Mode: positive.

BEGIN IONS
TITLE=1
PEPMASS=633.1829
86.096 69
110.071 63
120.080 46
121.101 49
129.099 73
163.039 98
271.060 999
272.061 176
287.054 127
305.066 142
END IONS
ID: Low-mass fragments fit 110.071 C5H8N3+, 86.096 C5H12N+. Retention 294 s.

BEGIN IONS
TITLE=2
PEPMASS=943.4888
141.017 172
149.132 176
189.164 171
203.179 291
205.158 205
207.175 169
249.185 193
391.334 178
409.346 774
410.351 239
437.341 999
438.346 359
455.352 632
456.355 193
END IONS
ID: C47H75O19+; most likely C47H74O19 as [M+H]+. No structure assigned. (p = 0.85). Retention 295 s.
Assigned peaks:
455.352 C30H47O3+
437.341 C30H45O2+
409.346 C29H45O+
391.334 C29H43+
249.185 C16H25O2+
207.175 C14H23O+
205.158 C14H21O+
203.179 C15H23+
189.164 C14H21+
149.132 C11H17+
141.017 C6H5O4+

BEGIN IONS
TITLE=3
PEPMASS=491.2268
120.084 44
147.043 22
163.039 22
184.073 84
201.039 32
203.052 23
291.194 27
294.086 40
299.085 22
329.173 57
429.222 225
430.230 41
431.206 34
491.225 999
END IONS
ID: Losses from the precursor: C2H4O2 to 431.206, C6H10O5 to 329.173. Retention 302 s.

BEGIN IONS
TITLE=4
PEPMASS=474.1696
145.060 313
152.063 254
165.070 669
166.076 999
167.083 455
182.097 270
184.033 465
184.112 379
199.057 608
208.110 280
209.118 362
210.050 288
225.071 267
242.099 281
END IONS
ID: Low-mass fragments fit 145.060 C5H9N2O3+. Retention 307 s.

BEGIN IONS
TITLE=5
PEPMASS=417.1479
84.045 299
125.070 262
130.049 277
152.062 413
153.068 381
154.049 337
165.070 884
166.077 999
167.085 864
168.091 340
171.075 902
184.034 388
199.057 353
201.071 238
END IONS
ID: Candidate ion formulas, none certain: C15H26N2NaO10+ 0.23. Low-mass fragments fit 171.075 C7H11N2O3+, 130.049 C5H8NO3+, 84.045 C4H6NO+. Possible markers: 84.045 (glutamate or glutamine fragment). Retention 312 s.

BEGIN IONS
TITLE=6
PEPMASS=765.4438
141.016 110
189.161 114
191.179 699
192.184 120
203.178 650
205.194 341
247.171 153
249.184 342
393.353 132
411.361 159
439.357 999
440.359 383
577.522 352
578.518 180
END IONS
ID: [M+H]+ of C41H64O13; a weak lead is CC1(C)CCC2(C(=O)O)CCC3(C)C(=CCC4C5(C)CCC(OC6OC(C(=O)O)C(O)C(O)C6OC6OCC(O)C(O)C6O)C(C)(C)C5CCC43C)C2C1 or something close to it. Likely class: Prenol lipids. (p = 0.52). Retention 319 s.
Assigned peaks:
439.357 C30H47O2+
411.361 C29H47O+
393.353 C29H45+
249.184 C16H25O2+
205.194 C15H25+
203.178 C15H23+
191.179 C14H23+
Chance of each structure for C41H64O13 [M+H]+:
Momordin Ic, CC1(C)CCC2(C(=O)O)CCC3(C)C(=CCC4C5(C)CCC(OC6OC(C(=O)O)C(O)C(OC7OCC(O)C(O)C7O)C6O)C(C)(C)C5CCC43C)C2C1 (0.26)
Narcissiflorine, CC1(C)CCC2(C(=O)O)CCC3(C)C(=CCC4C5(C)CCC(OC6OC(C(=O)O)C(OC7OC(CO)C(O)C7O)C(O)C6O)C(C)(C)C5CCC43C)C2C1 (0.22)
CC1(C)CCC2(C(=O)O)CCC3(C)C(=CCC4C5(C)CCC(OC6OC(C(=O)O)C(O)C(O)C6OC6OCC(O)C(O)C6O)C(C)(C)C5CCC43C)C2C1 (0.05)
something else (0.47)

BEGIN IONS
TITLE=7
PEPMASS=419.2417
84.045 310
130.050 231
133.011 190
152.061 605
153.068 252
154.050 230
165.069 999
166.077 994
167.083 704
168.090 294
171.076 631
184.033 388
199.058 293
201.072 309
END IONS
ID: Low-mass fragments fit 154.050 C7H8NO3+, 130.050 C5H8NO3+, 84.045 C4H6NO+. Possible markers: 84.045 (glutamate or glutamine fragment). Retention 322 s.

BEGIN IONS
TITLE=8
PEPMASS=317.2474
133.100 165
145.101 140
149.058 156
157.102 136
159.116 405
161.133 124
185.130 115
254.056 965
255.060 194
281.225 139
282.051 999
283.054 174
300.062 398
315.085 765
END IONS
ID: Ion formula C21H33O2+; adduct and structure open. Some main peaks are unassigned, so the spectrum may be mixed. Retention 325 s.

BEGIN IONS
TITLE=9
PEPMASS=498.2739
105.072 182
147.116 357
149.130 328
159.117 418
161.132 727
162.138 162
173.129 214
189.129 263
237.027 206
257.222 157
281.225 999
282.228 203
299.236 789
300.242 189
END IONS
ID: Low-mass fragments fit 161.132 C12H17+, 159.117 C12H15+, 147.116 C11H15+. Retention 326 s.

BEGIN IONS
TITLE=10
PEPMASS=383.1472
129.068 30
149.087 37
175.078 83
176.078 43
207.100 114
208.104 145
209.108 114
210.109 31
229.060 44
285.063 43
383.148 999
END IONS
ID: Ion formula probably C20H24NaO6+. This ion alone may not settle the call. Retention 338 s.

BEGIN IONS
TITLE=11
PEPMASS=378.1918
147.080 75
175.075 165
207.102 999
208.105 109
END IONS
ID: C20H28NO6+; most likely C20H24O6 as [M+NH4]+. No structure assigned. (p = 0.76). Retention 339 s.
Assigned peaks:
207.102 C12H15O3+
175.075 C11H11O2+
147.080 C10H11O+
Chance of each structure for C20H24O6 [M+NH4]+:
COc1cc(C2CC(C)c3cc(OC)c(O)c(OC)c32)cc(OC)c1O (0.18)
COc1cc(C=CC(C)c2cc(OC)c(O)c(OC)c2)cc(OC)c1O (0.09)
COc1cc(C2CCCc3cc(OC)c(O)c(OC)c32)cc(OC)c1O (in silico) (0.03)
something else (0.70)

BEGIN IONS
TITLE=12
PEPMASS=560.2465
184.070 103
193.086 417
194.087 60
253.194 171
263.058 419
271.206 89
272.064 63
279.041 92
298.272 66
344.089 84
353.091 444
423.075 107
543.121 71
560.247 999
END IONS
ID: No annotation. Retention 350 s.

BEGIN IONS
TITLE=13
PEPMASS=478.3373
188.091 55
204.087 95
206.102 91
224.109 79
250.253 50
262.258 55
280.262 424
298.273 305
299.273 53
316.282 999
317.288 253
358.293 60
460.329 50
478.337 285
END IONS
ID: C24H48NO8+; most likely C24H47NO8 as [M+H]+. No structure assigned. Retention 351 s.

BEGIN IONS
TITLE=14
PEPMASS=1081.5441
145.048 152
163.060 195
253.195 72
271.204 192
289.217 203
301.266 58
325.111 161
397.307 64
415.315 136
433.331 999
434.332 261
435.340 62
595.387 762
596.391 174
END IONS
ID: [M+H-H2O]+ of C51H86O25; a weak lead is CC(CCC1(O)OC2CC3C4CCC5CC(OC6OC(CO)C(OC7OC(CO)C(O)C(O)C7OC7OC(CO)C(O)C(O)C7O)C(O)C6O)C(O)CC5(C)C4CCC3(C)C2C1C)COC1OC(CO)C(O)C(O)C1O or something close to it. (p = 0.51). Retention 352 s.
Assigned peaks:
433.331 C27H45O4+
325.111 C12H21O10+
289.217 C19H29O2+
271.204 C19H27O+
253.195 C19H25+
163.060 C6H11O5+

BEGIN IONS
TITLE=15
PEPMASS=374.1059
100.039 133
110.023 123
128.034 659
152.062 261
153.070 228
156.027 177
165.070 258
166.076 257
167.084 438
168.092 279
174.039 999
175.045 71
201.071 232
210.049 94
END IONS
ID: Low-mass fragments fit 128.034 C5H6NO3+, 110.023 C5H4NO2+, 100.039 C4H6NO2+. Retention 356 s.

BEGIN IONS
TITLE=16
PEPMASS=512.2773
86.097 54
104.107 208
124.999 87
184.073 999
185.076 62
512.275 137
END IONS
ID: Low-mass fragments fit 104.107 C5H14NO+, 86.097 C5H12N+. Possible markers: 104.107 (choline). Retention 369 s.

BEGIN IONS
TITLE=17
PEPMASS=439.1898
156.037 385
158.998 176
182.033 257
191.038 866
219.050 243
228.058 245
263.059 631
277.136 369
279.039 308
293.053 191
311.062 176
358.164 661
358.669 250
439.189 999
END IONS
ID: Losses from the precursor: C6H10O5 to 277.136. Retention 374 s.

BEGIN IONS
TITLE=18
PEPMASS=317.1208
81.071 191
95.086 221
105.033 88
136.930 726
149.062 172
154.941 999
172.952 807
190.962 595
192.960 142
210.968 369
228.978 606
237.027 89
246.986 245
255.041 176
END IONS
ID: No annotation. Retention 378 s.

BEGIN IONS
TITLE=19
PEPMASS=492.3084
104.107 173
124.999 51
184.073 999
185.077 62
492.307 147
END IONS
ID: Tentatively the lipid LPC 16:2 (C24H46NO7P, [M+H]+). (p = 0.65). Retention 378 s.
Assigned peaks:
492.307 precursor
184.073 C5H15NO4P+
124.999 C2H6O4P+
104.107 C5H14NO+

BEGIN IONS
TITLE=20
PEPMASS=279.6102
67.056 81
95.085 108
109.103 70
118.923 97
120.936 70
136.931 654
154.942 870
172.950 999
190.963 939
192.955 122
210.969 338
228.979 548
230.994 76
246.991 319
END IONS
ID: Likely inorganic or metal-containing ion. (p = 0.65). Retention 383 s.

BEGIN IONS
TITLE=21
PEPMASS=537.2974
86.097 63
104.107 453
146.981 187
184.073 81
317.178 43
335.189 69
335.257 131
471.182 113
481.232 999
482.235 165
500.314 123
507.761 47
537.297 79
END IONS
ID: Losses from the precursor: C4H8 to 481.232. Low-mass fragments fit 104.107 C5H14NO+, 86.097 C5H12N+. Possible markers: 104.107 (choline). Retention 391 s.

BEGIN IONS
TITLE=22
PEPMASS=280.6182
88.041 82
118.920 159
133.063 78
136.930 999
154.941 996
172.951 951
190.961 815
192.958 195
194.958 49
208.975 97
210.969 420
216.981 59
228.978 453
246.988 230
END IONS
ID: Likely inorganic or metal-containing ion. (p = 0.80). Retention 401 s.

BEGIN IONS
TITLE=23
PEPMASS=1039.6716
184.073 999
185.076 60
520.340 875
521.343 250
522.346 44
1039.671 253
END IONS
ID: Ion formula probably C52H101N2O14P2+. Retention 403 s.

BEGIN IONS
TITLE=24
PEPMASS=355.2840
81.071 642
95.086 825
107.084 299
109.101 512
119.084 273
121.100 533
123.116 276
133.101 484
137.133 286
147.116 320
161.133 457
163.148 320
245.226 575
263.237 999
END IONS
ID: C21H39O4+; most likely C21H38O4 as [M+H]+. No structure assigned. (p = 0.93). Retention 405 s.
Assigned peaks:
263.237 C18H31O+
245.226 C18H29+
163.148 C12H19+
147.116 C11H15+
137.133 C10H17+
133.101 C10H13+
123.116 C9H15+
121.100 C9H13+
119.084 C9H11+
109.101 C8H13+
95.086 C7H11+

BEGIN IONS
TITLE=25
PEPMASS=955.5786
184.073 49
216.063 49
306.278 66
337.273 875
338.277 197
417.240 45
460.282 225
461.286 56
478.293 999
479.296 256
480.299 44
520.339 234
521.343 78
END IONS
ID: Ion formula probably C46H89N2O14P2+. Likely class: Glycerophospholipids. (p = 0.82). Retention 408 s.
Assigned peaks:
337.273 C21H37O3+
306.278 C20H36NO+
216.063 C5H15NO6P+
184.073 C5H15NO4P+

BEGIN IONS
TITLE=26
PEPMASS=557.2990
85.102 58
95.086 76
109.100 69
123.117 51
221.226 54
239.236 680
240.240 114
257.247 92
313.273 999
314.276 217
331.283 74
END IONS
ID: Tentatively the lipid SQMG 16:0 (C25H48O11S, [M+H]+). (p = 0.66). Retention 417 s.
Assigned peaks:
331.283 C19H39O4+
313.273 C19H37O3+
257.247 C16H33O2+
239.236 C16H31O+
221.226 C16H29+
123.117 C9H15+
109.100 C8H13+
95.086 C7H11+
85.102 C6H13+

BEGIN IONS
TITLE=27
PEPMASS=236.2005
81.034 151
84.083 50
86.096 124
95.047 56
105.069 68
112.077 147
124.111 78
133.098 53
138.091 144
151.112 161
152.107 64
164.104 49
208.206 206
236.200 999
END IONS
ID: Probably FA 10:2 amide of piperidine, C15H25NO, as [M+H]+. (p = 0.74). Retention 426 s.
Assigned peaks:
236.200 precursor
208.206 C14H26N+
152.107 C9H14NO+
151.112 C10H15O+
138.091 C8H12NO+
124.111 C8H14N+
105.069 C8H9+
86.096 C5H12N+
81.034 C5H5O+

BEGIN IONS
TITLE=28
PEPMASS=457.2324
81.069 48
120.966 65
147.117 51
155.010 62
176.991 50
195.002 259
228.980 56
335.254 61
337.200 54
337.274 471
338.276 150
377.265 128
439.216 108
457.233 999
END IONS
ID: Ion formula C21H39NaO7P+; adduct and structure open. Retention 429 s.

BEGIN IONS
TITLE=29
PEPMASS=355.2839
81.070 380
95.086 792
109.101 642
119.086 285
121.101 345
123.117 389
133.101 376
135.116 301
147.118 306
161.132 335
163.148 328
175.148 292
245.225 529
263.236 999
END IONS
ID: C21H39O4+; most likely C21H38O4 as [M+H]+. No structure assigned. (p = 0.95). Retention 433 s.
Assigned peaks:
263.236 C18H31O+
245.225 C18H29+
175.148 C13H19+
163.148 C12H19+
161.132 C12H17+
135.116 C10H15+
133.101 C10H13+
123.117 C9H15+
121.101 C9H13+
119.086 C9H11+
109.101 C8H13+
95.086 C7H11+
81.070 C6H9+

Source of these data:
Source given for the study: food metagenome
Mass spectrometer: maXis
Method: dilution 1x
Material: artichoke
Title: GFOP - subsets - Qemistree
Repository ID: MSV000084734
